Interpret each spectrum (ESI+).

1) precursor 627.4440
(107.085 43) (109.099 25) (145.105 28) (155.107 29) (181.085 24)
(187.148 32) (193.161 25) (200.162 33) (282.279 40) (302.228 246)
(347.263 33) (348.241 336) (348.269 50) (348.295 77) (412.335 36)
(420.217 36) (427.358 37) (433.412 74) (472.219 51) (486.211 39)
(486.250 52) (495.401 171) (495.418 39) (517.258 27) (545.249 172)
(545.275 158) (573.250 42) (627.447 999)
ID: Losses from the precursor: C5H8O4 to 495.401. RT = 8.5 min

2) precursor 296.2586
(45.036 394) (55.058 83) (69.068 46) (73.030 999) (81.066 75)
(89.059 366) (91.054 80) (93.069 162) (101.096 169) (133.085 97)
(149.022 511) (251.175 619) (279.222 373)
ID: Fragments with one fitting formula: 89.059 C4H9O2+, 73.030 C3H5O2+. Possible markers: 89.059 (polyethylene glycol unit). RT = 8.6 min

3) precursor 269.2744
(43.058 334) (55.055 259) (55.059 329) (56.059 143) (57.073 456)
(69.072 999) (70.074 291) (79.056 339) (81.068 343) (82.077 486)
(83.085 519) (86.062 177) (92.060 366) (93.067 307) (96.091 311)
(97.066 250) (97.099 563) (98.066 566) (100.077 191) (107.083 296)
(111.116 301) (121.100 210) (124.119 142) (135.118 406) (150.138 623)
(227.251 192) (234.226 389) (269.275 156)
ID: Fragments with one fitting formula: 55.055 C4H7+. RT = 8.6 min

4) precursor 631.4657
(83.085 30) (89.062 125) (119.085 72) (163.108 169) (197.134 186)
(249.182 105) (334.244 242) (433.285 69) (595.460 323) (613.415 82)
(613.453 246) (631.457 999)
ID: Formula candidates: C32H63N4O8+, score 0.13. Losses from the precursor: H2O to 613.453. Fragments with one fitting formula: 83.085 C6H11+. RT = 8.6 min

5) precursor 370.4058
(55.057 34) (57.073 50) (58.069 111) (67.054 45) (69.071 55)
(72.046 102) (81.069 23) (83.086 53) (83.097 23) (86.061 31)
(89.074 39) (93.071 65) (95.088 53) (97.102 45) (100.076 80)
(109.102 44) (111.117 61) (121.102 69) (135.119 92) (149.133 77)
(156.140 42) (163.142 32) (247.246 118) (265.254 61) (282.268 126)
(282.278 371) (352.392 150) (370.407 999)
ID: Fragments with one fitting formula: 149.133 C11H17+, 121.102 C9H13+, 111.117 C8H15+, 109.102 C8H13+, 97.102 C7H13+, 93.071 C7H9+, 86.061 C4H8NO+, 83.086 C6H11+, 72.046 C3H6NO+, 69.071 C5H9+. RT = 8.8 min

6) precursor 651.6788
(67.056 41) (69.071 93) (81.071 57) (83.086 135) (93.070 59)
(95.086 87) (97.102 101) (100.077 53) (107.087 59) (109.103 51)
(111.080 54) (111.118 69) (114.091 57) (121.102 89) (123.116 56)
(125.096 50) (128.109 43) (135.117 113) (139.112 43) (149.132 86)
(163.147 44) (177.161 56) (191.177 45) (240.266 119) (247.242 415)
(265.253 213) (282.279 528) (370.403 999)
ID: Formula candidates: C42H87N2O2+, score 0.12. Fragments with one fitting formula: 135.117 C10H15+, 121.102 C9H13+, 111.118 C8H15+, 109.103 C8H13+, 100.077 C5H10NO+, 97.102 C7H13+, 95.086 C7H11+, 93.070 C7H9+, 83.086 C6H11+, 81.071 C6H9+, 69.071 C5H9+. RT = 8.8 min

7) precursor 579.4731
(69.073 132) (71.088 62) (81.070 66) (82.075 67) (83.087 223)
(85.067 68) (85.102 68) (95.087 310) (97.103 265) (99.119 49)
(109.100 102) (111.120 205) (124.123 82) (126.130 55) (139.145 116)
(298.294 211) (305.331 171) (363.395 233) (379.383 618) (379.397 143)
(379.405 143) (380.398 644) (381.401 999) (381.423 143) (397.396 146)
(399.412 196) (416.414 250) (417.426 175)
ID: Composition C32H65O8+; not identified further. What was isolated is the M+2 isotope of that ion. RT = 8.9 min

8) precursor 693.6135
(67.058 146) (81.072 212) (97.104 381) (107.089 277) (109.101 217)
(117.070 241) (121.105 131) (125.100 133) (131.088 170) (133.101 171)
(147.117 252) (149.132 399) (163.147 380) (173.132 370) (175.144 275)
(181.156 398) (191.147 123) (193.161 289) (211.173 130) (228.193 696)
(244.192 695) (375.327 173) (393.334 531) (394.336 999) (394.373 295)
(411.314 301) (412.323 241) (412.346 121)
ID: Fragments with one fitting formula: 147.117 C11H15+, 117.070 C9H9+. RT = 9.0 min

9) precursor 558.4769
(69.071 20) (75.045 28) (80.049 36) (83.085 22) (89.062 30)
(95.088 24) (97.067 24) (159.115 31) (177.107 32) (183.140 44)(C11H19O2+)
(264.263 91) (264.272 26) (265.258 33) (282.209 27) (282.275 149)
(285.167 27) (300.214 84) (300.291 56)(C18H38NO2+) (310.240 57) (313.276 86)(C19H37O3+)
(505.375 36) (522.441 111) (522.468 129) (523.391 148) (523.430 55)
(523.455 55) (540.460 999)(C32H62NO5+) (558.484 124)
ID: A weak lead: Cer 32:1;O5, C32H63NO6, [M+H]+. A better scan would help confirm this. Confidence 0.52. RT = 9.1 min

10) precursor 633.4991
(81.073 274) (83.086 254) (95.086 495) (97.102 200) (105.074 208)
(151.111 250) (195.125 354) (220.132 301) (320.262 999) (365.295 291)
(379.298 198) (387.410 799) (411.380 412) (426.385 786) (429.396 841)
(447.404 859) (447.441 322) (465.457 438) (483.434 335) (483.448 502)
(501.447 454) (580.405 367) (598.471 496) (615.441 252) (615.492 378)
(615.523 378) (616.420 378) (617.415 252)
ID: Formula candidates: C34H70N2O6P+, score 0.27. Losses from the precursor: H2O to 615.492. Fragments with one fitting formula: 97.102 C7H13+, 95.086 C7H11+, 83.086 C6H11+. RT = 9.1 min

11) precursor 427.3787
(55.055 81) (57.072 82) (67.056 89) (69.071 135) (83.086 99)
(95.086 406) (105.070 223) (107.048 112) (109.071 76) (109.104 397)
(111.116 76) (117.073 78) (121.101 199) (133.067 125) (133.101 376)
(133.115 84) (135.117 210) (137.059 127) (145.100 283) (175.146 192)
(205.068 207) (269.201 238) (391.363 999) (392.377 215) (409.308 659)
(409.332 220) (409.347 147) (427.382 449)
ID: Best ion formula, uncertain: C26H51O4+. A better scan would help confirm this. RT = 9.1 min

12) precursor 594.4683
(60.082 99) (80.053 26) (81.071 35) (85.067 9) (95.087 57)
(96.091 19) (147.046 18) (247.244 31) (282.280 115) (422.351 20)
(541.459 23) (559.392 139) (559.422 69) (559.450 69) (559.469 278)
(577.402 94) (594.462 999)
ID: Fragments with one fitting formula: 95.087 C7H11+, 81.071 C6H9+, 60.082 C3H10N+. RT = 9.1 min

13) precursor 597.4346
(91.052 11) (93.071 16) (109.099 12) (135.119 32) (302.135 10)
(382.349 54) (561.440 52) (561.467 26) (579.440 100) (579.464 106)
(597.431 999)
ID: Composition C32H62NaO8+; not identified further. Another ion of the same compound would help confirm this. RT = 9.1 min

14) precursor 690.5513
(80.051 126)(C5H6N+) (83.086 73)(C6H11+) (109.098 63) (121.105 44) (126.055 248)(C6H8NO2+)
(135.117 47)(C10H15+) (137.131 118) (138.058 165) (168.065 78)(C8H10NO3+) (168.075 26)
(177.114 161) (186.076 205)(C8H12NO4+) (204.087 999)(C8H14NO5+) (409.307 387) (655.441 206)
(672.578 52) (690.558 317)(precursor)
ID: Best ion formula, uncertain: C38H76NO9+. Another ion of the same compound would help confirm this. Confidence 0.69. RT = 9.1 min

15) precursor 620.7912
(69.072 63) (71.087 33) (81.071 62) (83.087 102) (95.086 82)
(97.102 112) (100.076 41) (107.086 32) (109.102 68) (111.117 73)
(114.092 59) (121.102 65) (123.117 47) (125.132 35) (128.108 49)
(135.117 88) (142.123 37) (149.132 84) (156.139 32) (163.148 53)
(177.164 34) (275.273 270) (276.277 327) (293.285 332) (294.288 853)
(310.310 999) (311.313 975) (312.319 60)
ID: Fragments with one fitting formula: 135.117 C10H15+, 121.102 C9H13+, 111.117 C8H15+, 109.102 C8H13+, 97.102 C7H13+, 95.086 C7H11+, 83.087 C6H11+, 81.071 C6H9+. RT = 9.3 min

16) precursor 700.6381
(71.087 28) (105.070 24) (113.133 52)(C8H17+) (149.023 440)(C8H5O3+) (167.035 141)
(261.149 38) (279.158 82) (294.280 26) (310.312 43)(C20H40NO+) (311.316 34)
(355.300 65)(C25H39O+) (384.328 412)(C26H42NO+) (391.208 22) (391.282 394) (401.352 322)(C26H45N2O+)
(665.596 999)(C44H77N2O2+) (683.575 34) (683.613 147)(C44H79N2O3+) (700.629 28)(precursor)
ID: Best ion formula, uncertain: C44H82N3O3+. Confidence 0.54. RT = 9.3 min

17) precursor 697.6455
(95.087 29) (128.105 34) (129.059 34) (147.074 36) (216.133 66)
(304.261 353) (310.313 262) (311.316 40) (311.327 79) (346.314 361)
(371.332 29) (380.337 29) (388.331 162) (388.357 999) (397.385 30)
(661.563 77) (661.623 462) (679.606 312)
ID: Formula candidates: C42H85N2O5+, score 0.42. Losses from the precursor: 2 H2O to 661.623. RT = 9.4 min

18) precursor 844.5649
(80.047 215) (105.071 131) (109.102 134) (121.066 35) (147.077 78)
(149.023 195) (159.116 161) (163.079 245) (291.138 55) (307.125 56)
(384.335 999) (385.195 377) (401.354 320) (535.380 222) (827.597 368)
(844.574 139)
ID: Fragments with one fitting formula: 109.102 C8H13+, 105.071 C8H9+. RT = 9.4 min

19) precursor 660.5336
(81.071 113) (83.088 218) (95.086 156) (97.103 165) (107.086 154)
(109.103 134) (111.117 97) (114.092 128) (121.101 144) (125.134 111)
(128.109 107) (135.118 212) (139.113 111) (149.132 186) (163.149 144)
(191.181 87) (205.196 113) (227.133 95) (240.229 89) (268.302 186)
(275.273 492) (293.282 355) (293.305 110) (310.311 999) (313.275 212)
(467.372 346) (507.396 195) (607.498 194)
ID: Formula candidates: C44H70NO3+, score 0.24. Fragments with one fitting formula: 163.149 C12H19+, 139.113 C9H15O+, 135.118 C10H15+, 125.134 C9H17+, 111.117 C8H15+, 107.086 C8H11+, 95.086 C7H11+, 81.071 C6H9+. RT = 9.4 min

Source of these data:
MS platform: TripleTOF 5600
Run details: method: positive mode, TripleTOF 5600; run type: pooled QC
Data set: Nitrogen deposition soil samples
Repository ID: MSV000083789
